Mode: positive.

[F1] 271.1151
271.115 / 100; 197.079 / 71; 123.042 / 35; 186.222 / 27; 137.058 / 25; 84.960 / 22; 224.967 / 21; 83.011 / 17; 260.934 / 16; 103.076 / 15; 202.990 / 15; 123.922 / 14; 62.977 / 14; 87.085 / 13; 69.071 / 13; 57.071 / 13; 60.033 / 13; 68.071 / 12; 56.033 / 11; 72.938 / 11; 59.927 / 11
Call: Ion formula probably C11H20NaO6+. This spectrum alone may not be enough to confirm it.

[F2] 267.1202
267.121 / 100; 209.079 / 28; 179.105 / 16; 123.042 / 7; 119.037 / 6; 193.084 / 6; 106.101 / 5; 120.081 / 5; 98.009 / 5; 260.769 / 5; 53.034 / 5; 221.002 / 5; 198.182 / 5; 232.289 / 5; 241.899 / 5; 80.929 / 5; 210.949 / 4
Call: By mass alone: 120.081 C8H10N+. Commonly read as 120.081 (phenylalanine immonium), though other structures fit.

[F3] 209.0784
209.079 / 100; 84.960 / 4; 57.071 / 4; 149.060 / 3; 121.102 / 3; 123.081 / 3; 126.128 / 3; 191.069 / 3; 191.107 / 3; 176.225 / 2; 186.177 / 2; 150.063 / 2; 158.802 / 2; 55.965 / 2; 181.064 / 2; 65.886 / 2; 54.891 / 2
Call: Ion formula probably C9H14NaO4+. This spectrum alone may not be enough to confirm it.

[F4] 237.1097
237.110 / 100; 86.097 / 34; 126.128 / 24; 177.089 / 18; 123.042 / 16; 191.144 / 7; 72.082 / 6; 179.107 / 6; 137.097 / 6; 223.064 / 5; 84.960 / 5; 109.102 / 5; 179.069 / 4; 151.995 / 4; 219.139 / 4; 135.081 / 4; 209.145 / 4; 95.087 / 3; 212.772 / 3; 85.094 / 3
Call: Mass differences fit C2H4O2 to 177.089. By mass alone: 137.097 C9H13O+, 109.102 C8H13+.

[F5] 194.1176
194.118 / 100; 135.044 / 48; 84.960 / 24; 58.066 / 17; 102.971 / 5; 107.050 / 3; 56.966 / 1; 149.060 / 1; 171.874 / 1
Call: Tentatively (4-carboxyphenyl)methyl-trimethylazanium, C[N+](C)(C)Cc1ccc(C(=O)O)cc1 (C11H16NO2, [M]+).
Annotated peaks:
m/z 58.066 C3H8N+
m/z 107.050 C7H7O+ (loss of C4H9NO)
m/z 135.044 C8H7O2+ (loss of C3H9N)
m/z 194.118 C11H16NO2+ precursor
Structure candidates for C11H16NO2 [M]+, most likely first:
(4-carboxyphenyl)methyl-trimethylazanium, C[N+](C)(C)Cc1ccc(C(=O)O)cc1: 0.53
(3-carboxyphenyl)methyl-trimethylazanium, C[N+](C)(C)Cc1cccc(C(=O)O)c1: 0.05
none of these: 0.42

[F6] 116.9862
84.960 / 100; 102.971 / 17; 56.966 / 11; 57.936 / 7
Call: Likely inorganic or metal-containing ion.

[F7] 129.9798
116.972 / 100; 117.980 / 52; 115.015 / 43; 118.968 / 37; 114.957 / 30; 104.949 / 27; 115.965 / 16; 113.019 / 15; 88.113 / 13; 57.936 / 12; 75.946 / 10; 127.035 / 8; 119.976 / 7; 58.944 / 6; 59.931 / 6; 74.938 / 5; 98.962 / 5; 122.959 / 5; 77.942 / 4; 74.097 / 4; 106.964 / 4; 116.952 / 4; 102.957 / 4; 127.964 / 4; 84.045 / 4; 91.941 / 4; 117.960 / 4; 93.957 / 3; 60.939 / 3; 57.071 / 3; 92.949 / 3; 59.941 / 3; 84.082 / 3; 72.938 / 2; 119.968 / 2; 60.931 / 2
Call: Likely inorganic or metal-containing ion.

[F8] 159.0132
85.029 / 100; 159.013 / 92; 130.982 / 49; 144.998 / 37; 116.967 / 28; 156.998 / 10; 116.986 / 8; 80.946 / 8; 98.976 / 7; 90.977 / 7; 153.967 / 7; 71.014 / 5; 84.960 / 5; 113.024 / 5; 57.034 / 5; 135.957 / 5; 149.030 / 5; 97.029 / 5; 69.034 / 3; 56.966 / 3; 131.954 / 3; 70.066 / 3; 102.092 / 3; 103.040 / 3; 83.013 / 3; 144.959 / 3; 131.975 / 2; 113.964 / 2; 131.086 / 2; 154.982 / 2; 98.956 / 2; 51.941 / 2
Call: Likely inorganic or metal-containing ion. This scan alone may not settle the call.

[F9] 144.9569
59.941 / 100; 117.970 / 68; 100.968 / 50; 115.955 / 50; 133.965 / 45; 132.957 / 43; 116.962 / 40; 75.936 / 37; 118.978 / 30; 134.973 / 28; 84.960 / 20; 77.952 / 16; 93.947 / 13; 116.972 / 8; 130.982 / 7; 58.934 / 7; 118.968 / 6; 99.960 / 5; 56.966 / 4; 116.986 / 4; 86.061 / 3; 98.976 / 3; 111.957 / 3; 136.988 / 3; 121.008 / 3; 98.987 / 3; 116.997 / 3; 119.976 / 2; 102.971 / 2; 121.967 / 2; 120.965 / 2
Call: Likely inorganic or metal-containing ion.

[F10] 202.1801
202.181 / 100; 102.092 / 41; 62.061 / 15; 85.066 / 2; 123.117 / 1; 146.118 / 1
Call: [M+H]+ of C11H23NO2, probably 4-Hydroxy-1-(2-hydroxyethyl)-2,2,6,6-tetramethylpiperidine, CC1(C)CC(O)CC(C)(C)N1CCO. Class: Piperidines.
Annotated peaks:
m/z 62.061 C2H8NO+
m/z 85.066 C5H9O+
m/z 102.092 C5H12NO+
m/z 202.181 C11H24NO2+ precursor
Structure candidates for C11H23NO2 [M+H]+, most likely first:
4-Hydroxy-1-(2-hydroxyethyl)-2,2,6,6-tetramethylpiperidine, CC1(C)CC(O)CC(C)(C)N1CCO: 0.78
1-(2-hydroxyethyl)-2,2,5,6-tetramethylpiperidin-4-ol, CC1C(O)CC(C)(C)N(CCO)C1C: 0.04
1-(2-hydroxyethyl)-2,2,5,5-tetramethylpiperidin-4-ol, CC1(C)CN(CCO)C(C)(C)CC1O: 0.04
none of these: 0.14

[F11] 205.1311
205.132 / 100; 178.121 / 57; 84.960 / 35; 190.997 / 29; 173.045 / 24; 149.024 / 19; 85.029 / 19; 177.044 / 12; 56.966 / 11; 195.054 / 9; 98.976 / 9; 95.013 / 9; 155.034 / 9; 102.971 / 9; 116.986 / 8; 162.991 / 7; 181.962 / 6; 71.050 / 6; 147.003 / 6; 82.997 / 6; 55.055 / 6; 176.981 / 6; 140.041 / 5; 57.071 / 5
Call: Mass differences fit HCN to 178.121.

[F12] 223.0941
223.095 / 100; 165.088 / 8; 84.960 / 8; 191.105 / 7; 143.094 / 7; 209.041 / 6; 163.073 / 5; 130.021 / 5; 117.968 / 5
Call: Ion formula probably C10H16NaO4+.

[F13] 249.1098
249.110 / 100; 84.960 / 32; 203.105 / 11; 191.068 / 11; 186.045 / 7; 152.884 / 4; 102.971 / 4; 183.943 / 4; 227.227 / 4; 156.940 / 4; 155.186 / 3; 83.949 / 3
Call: Ion formula probably C12H18NaO4+. This ion alone may not settle the call.

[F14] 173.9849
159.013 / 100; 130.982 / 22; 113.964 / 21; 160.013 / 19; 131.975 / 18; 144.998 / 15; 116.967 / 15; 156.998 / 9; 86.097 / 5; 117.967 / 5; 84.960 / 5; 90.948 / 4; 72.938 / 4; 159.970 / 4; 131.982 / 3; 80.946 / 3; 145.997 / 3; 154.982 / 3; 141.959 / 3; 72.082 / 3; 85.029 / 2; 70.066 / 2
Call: Likely inorganic or metal-containing ion.

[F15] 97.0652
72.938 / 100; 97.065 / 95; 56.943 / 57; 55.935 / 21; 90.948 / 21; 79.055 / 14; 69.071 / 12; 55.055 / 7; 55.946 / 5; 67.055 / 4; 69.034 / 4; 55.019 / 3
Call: Mass differences fit H2O to 79.055, CO to 69.071. By mass alone: 79.055 C6H7+.

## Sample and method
MS platform: Q Exactive
Study design: Chemical standards were run individually in a 96-well plate to build reference MS/MS spectra for a GNPS library (MSMS-Chooser workflow). Each well holds one commercial compound; there is no biological comparison.
Preparation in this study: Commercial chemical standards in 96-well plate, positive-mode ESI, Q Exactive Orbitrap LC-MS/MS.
Sample: method: positive ESI, Q Exactive Orbitrap; run type: standard; material: D-GLUCURONOLACTONE
Data set: MSMS-Chooser - GNPS00005
